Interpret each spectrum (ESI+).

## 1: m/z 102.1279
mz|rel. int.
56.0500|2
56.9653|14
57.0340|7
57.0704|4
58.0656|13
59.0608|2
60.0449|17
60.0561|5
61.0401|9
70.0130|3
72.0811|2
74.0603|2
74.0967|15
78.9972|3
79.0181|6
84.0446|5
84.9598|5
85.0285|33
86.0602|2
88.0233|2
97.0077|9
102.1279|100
Ion C6H16N+, likely [M+H]+ of C6H15N; structure open. Retention 80 s.

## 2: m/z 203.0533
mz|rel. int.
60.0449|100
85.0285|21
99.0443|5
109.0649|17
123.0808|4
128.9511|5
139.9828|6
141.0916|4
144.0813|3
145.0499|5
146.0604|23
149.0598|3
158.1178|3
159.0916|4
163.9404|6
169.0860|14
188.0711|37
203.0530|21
Ion formula probably C6H12NaO6+. Another ion of the same compound would help confirm this. Some main peaks are unassigned, so the spectrum may be mixed. Retention 80 s.

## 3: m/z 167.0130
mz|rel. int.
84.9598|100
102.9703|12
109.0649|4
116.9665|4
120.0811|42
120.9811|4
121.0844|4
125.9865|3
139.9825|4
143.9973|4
Probably not a sample metabolite as such: calcium adduct ion, CaC5H7N2O2+. Retention 79 s.

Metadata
Source: Homo sapiens
MS platform: Q Exactive
Study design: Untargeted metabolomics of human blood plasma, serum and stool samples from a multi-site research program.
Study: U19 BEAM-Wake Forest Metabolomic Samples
Keywords: Serum, Plasma, Fecal
